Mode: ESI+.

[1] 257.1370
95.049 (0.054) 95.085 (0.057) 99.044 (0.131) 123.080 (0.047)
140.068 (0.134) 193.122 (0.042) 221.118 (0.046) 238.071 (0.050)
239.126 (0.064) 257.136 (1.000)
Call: Precursor loses H2O to 239.126, CH2O2 + H2O to 193.122, C6H10O5 to 95.085. Fragments with one fitting formula: 95.085 C7H11+. It comes off at 1.3 min.

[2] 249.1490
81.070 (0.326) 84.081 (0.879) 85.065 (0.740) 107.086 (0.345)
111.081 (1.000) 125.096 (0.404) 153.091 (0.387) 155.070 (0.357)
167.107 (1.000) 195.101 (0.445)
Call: Fragments with one fitting formula: 107.086 C8H11+, 84.081 C5H10N+, 81.070 C6H9+. It comes off at 1.3 min.

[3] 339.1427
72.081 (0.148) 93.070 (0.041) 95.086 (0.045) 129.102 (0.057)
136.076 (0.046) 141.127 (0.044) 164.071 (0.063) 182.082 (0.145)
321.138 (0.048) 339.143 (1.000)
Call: Fragments with one fitting formula: 95.086 C7H11+, 93.070 C7H9+, 72.081 C4H10N+. It comes off at 1.3 min.

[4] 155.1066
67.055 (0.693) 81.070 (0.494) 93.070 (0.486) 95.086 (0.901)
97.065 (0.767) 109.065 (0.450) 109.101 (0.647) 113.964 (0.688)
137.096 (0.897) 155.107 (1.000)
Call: Ion C9H15O2+, likely [M+H]+ of C9H14O2; structure open. It comes off at 1.3 min.
Structure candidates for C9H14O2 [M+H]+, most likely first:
  2-propan-2-ylcyclohexane-1,4-dione, CC(C)C1CC(=O)CCC1=O 0.06
  2-methylcyclooctane-1,5-dione, CC1CCC(=O)CCCC1=O 0.04
  2-[(4S)-3,4-dihydro-2H-pyran-4-yl]but-3-en-1-ol, C=CC(CO)C1C=COCC1 0.04
  5-pentyl-3H-furan-2-one, CCCCCC1=CCC(=O)O1 0.03
  2-propylcyclohexane-1,4-dione, CCCC1CC(=O)CCC1=O 0.03
  not listed 0.80
Annotated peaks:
  67.055 C5H7+ (loss of C4H8O2)
  81.070 C6H9+ (loss of C3H6O2)
  93.070 C7H9+ (loss of C2H6O2)
  95.086 C7H11+ (loss of C2H4O2)
  97.065 C6H9O+ (loss of C3H6O)
  109.065 C7H9O+ (loss of C2H6O)
  109.101 C8H13+ (loss of CH2O2)
  137.096 C9H13O+ (loss of H2O)
  155.107 C9H15O2+ (precursor)

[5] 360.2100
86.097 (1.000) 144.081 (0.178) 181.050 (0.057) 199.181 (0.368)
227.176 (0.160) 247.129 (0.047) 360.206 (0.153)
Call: Ion C16H30N3O6+, likely [M+H]+ of C16H29N3O6; structure open. It comes off at 1.3 min.
Structure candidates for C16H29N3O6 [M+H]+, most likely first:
  Ile-Ile-Asp, CCC(C)C(N)C(=O)NC(C(=O)NC(CC(=O)O)C(=O)O)C(C)CC 0.11
  Ile-Leu-Asp, CCC(C)C(N)C(=O)NC(CC(C)C)C(=O)NC(CC(=O)O)C(=O)O 0.09
  Leu-Ile-Asp, CCC(C)C(NC(=O)C(N)CC(C)C)C(=O)NC(CC(=O)O)C(=O)O 0.08
  Leu-Leu-Asp, CC(C)CC(N)C(=O)NC(CC(C)C)C(=O)NC(CC(=O)O)C(=O)O 0.06
  not listed 0.66
Annotated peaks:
  86.097 C5H12N+
  144.081 C10H10N+
  181.050 C9H9O4+
  199.181 C11H23N2O+
  227.176 C12H23N2O2+
  247.129 C10H19N2O5+

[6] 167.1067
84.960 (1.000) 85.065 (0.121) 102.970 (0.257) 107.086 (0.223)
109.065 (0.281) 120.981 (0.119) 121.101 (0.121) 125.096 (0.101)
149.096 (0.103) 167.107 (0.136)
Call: Ion C10H15O2+, likely [M+H]+ of C10H14O2; structure open. Some main peaks are unassigned, so the spectrum may be mixed. It comes off at 1.4 min.

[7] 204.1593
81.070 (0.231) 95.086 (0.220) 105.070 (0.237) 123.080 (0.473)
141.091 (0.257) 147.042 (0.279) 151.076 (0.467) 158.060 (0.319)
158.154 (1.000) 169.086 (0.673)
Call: Ion formula probably C10H22NO3+. It comes off at 1.4 min.
Annotated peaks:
  81.070 C6H9+
  95.086 C7H11+
  105.070 C8H9+ (loss of C2H13NO3)
  123.080 C8H11O+ (loss of C2H11NO2)
  141.091 C8H13O2+ (loss of C2H9NO)
  158.154 C9H20NO+ (loss of CH2O2)

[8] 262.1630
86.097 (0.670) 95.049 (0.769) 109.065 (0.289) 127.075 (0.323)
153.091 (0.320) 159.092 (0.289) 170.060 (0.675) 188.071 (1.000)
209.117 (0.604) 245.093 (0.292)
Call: Ion formula probably C12H24NO5+. This scan alone may not settle the call. It comes off at 1.4 min.
Annotated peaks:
  95.049 C6H7O+
  109.065 C7H9O+
  127.075 C7H11O2+
  153.091 C9H13O2+
  209.117 C12H17O3+ (loss of 2 H2O + NH3)

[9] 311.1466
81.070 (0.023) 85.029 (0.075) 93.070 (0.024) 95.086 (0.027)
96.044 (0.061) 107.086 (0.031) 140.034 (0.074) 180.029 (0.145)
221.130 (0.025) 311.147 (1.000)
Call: Fragments with one fitting formula: 107.086 C8H11+, 95.086 C7H11+, 93.070 C7H9+, 85.029 C4H5O2+, 81.070 C6H9+. It comes off at 1.4 min.

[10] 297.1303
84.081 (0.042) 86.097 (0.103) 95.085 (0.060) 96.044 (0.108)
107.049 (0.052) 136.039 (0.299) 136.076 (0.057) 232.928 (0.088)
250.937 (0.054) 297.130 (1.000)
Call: Fragments with one fitting formula: 95.085 C7H11+, 86.097 C5H12N+, 84.081 C5H10N+. It comes off at 1.4 min.

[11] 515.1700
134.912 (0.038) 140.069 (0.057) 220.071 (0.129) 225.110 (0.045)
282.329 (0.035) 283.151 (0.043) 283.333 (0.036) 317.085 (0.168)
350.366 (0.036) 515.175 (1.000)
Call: Ion formula probably C21H32NaO13+. Another ion of the same compound would help confirm this. It comes off at 1.4 min.
Annotated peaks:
  220.071 C10H13NaO4+•
  225.110 C10H18NaO4+
  283.151 C13H24NaO5+
  515.175 C21H32NaO13+ (precursor)

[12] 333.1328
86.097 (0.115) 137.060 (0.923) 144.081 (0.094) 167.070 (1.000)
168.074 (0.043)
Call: The ion at 167.070 would be the monomer if this is a proton-bound dimer. Fragments with one fitting formula: 144.081 C10H10N+, 86.097 C5H12N+. It comes off at 1.4 min.

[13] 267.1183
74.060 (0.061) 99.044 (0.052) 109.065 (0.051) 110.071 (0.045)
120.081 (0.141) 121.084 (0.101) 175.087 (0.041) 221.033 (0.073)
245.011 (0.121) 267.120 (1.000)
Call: Fragments with one fitting formula: 120.081 C8H10N+, 74.060 C3H8NO+. It comes off at 1.4 min.

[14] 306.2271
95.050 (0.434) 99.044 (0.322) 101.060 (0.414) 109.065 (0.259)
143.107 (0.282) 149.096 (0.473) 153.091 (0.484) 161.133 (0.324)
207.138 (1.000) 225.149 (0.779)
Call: Ion C15H32NO5+, likely [M+NH4]+ of C15H28O5; structure open. This scan alone may not settle the call. It comes off at 1.4 min.
Annotated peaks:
  95.050 C6H7O+
  99.044 C5H7O2+
  101.060 C5H9O2+
  109.065 C7H9O+
  143.107 C8H15O2+
  149.096 C10H13O+
  153.091 C9H13O2+
  161.133 C12H17+
  207.138 C13H19O2+ (loss of C2H13NO3)
  225.149 C13H21O3+ (loss of C2H11NO2)

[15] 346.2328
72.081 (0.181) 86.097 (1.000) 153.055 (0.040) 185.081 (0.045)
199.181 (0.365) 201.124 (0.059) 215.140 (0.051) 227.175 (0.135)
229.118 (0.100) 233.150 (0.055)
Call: [M+H]+ of C16H31N3O5; a weak lead is Leu-Leu-Thr, CC(C)CC(N)C(=O)NC(CC(C)C)C(=O)NC(C(=O)O)C(C)O or something close to it. Likely class: Polypeptides. It comes off at 1.4 min.
Annotated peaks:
  72.081 C4H10N+
  86.097 C5H12N+
  153.055 C8H9O3+
  185.081 C9H13O4+
  199.181 C11H23N2O+
  201.124 C9H17N2O3+
  215.140 C10H19N2O3+
  227.175 C12H23N2O2+
  229.118 C10H17N2O4+
  233.150 C10H21N2O4+

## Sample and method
Organism or sample type: Homo sapiens
Instrument: Q Exactive
Preparation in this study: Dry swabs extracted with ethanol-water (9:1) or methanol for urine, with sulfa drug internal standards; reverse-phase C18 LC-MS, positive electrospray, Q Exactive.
Run details: clinical group: healthy; extract: ethanol-water (9:1); material: feces; method: C18 positive ESI, Q Exactive
Title: Amerindians UrbanizationGradient
Repository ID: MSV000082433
